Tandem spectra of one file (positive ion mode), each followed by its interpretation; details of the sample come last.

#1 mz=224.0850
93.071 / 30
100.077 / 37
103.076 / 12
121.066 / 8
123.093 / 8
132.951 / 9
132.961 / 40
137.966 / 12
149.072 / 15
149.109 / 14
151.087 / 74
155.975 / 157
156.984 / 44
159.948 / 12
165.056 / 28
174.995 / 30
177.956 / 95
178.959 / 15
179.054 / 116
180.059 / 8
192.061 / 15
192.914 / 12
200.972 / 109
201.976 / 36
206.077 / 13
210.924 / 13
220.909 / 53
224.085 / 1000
Fragments with one fitting formula: 123.093 C7H11N2+, 93.071 C7H9+. No formula scored well. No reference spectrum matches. Retention time: 1.7 min.

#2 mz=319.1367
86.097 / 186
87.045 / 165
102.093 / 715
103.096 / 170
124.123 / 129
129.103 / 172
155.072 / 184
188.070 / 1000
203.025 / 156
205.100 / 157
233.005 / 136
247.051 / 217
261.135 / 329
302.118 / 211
Fragments with one fitting formula: 129.103 C6H13N2O+, 87.045 C4H7O2+, 86.097 C5H12N+. No formula scored well. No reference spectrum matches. Retention time: 1.7 min.

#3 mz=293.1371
84.046 / 159 = C4H6NO+
87.045 / 70
120.081 / 501 = C8H10N+
121.067 / 42
130.051 / 54
136.076 / 726 = C8H10NO+
146.061 / 39 = C9H8NO+
149.072 / 64 = C8H9N2O+
166.089 / 448
188.073 / 218
205.100 / 139
248.142 / 49
293.137 / 1000 = precursor
Likely formula C15H18N4O ([M+Na]+, ion C15H18N4NaO+). This ion alone may not settle the call. Retention time: 1.6 min.

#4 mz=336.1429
110.073 / 8
145.074 / 16 = C7H10N2Na+
188.079 / 20 = C8H11N3NaO+
214.059 / 103 = C9H9N3NaO2+
215.062 / 17
319.116 / 36 = C16H16N4NaO2+
336.143 / 1000 = precursor
Likely formula C16H19N5O2 ([M+Na]+, ion C16H19N5NaO2+). Retention time: 1.7 min.

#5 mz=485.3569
84.082 / 47 = C5H10N+ tetrahydropyridinium (piperidine type)
102.092 / 1000 = C5H12NO+
103.096 / 32
123.118 / 107
128.108 / 39
184.171 / 30
188.849 / 26
302.201 / 121
400.824 / 29
485.358 / 681 = precursor
[M+H]+ of C26H48N2O6, probably CC1(C)CC(OC(=O)CCC(=O)OC2CC(C)(C)N(CCO)C(C)(C)C2)CC(C)(C)N1CCO. Retention time: 1.6 min.
Chance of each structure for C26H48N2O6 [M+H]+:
  CC1(C)CC(OC(=O)CCC(=O)OC2CC(C)(C)N(CCO)C(C)(C)C2)CC(C)(C)N1CCO, p=0.72
  CCON1C(C)(C)CC(OC(=O)CCC(=O)OC2CC(C)(C)N(OCC)C(C)(C)C2)CC1(C)C, p=0.04
  none of these, p=0.24

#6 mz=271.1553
84.961 / 77
89.060 / 173
103.076 / 240
108.070 / 58
123.092 / 1000 = C7H11N2+
123.118 / 48 = C9H15+
124.095 / 107
125.107 / 146 = C7H13N2+
133.088 / 81
147.103 / 72
149.073 / 55
186.224 / 70
192.910 / 99
210.924 / 70
220.909 / 23
238.918 / 21
248.902 / 45
253.164 / 141
254.172 / 63
266.913 / 46
271.156 / 108 = precursor
Likely formula C15H18N4O ([M+H]+, ion C15H19N4O+). Retention time: 1.7 min.
Chance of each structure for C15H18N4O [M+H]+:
  1,3-bis(5-amino-2-methylphenyl)urea, Cc1ccc(N)cc1NC(=O)Nc1cc(N)ccc1C, p=0.32
  1,3-bis(3-amino-4-methylphenyl)urea, Cc1ccc(NC(=O)Nc2ccc(C)c(N)c2)cc1N, p=0.12
  none of these, p=0.56

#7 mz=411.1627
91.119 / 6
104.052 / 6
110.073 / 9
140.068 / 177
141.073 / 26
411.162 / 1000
Ion formula C18H28NaO9+; adduct and structure open. This ion alone may not settle the call. Retention time: 1.6 min.

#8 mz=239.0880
83.086 / 35
84.961 / 144
87.045 / 42 = C4H7O2+
89.060 / 1000 = C4H9O2+
90.064 / 48
95.087 / 35
100.077 / 69
107.071 / 37
114.092 / 255
125.017 / 478
133.086 / 944
134.090 / 51
139.021 / 34
149.072 / 47
161.037 / 43
167.082 / 85
178.063 / 177
194.944 / 315
195.125 / 73
200.921 / 42
204.041 / 39
217.963 / 190
218.932 / 47
221.070 / 66
221.138 / 294
239.089 / 797 = precursor
[M+Na]+ of C10H16O5; best candidate, uncertain: Lactone G (AA-DEG), O=C1CCCCC(=O)OCCOCCO1. This ion alone may not settle the call. Retention time: 1.6 min.

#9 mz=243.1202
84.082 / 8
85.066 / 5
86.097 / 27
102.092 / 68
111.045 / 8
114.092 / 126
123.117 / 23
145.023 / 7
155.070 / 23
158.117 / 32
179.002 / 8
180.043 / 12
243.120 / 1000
Fragments with one fitting formula: 86.097 C5H12N+. No formula scored well. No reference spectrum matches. Retention time: 1.6 min.

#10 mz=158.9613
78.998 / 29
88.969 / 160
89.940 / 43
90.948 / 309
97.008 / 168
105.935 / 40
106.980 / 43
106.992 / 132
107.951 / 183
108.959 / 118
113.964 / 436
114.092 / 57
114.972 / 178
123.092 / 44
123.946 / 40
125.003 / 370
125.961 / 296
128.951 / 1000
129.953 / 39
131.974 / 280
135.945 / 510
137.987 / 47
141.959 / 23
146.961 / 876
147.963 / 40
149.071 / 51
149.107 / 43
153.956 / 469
Likely inorganic or metal-containing ion. Retention time: 1.6 min.

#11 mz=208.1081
89.060 / 51
103.076 / 77 = C5H11O2+
134.049 / 29
149.060 / 127 = C9H9O2+
149.071 / 1000 = C8H9N2O+
150.074 / 101
184.969 / 83
185.928 / 68
186.938 / 28
186.968 / 22
191.084 / 26
192.076 / 84 = C9H10N3O2+
203.938 / 261
208.111 / 33
Likely formula C10H13N3O2 ([M+H]+, ion C10H14N3O2+). Retention time: 1.6 min.

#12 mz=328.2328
87.045 / 37
89.060 / 920 = C4H9O2+
103.040 / 55 = C4H7O3+
121.106 / 27
133.086 / 721
134.091 / 42
167.131 / 30
177.114 / 271 = C11H15NO+•
183.156 / 32
207.762 / 31
239.152 / 34
263.906 / 39
283.120 / 28
283.175 / 1000 = C12H27O7+
284.184 / 149
Ion formula probably C14H34NO7+. Class: Organooxygen compounds. Retention time: 1.5 min.

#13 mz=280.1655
84.961 / 24
87.045 / 71 = C4H7O2+
88.076 / 1000 = C4H10NO+
89.060 / 190
89.080 / 58
90.093 / 26
103.040 / 72
107.071 / 198 = C4H11O3+
133.087 / 25
147.057 / 60 = C8H7N2O+
149.026 / 80
149.073 / 70
173.083 / 65
175.053 / 82
175.089 / 187
193.097 / 952 = C10H13N2O2+
194.100 / 113
218.931 / 22
219.076 / 620
220.082 / 52
237.087 / 273
261.137 / 20
274.920 / 21
280.166 / 208 = precursor
Ion formula probably C14H22N3O3+. Retention time: 1.7 min.

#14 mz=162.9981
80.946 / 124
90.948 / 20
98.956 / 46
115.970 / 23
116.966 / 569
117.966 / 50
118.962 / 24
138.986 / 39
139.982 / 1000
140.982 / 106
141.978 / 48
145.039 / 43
Likely inorganic or metal-containing ion. Retention time: 1.6 min.

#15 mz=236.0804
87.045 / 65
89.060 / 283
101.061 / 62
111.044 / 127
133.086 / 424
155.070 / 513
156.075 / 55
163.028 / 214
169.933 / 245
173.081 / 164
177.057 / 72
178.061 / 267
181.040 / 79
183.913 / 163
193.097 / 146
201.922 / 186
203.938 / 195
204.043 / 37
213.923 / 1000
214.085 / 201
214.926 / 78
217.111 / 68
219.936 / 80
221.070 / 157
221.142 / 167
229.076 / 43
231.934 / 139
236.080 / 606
Fragments with one fitting formula: 101.061 C5H9O2+, 89.060 C4H9O2+, 87.045 C4H7O2+. No formula scored well. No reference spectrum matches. Retention time: 1.6 min.

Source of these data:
Sample origin: Homo sapiens
Instrument: Q Exactive
Preparation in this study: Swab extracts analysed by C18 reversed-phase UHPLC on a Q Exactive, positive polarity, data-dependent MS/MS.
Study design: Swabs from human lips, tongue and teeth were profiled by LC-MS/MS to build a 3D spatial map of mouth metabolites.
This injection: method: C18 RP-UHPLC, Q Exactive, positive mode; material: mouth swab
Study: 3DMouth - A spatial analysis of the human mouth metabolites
Keywords: Human, Swab, Mouth, Teeth
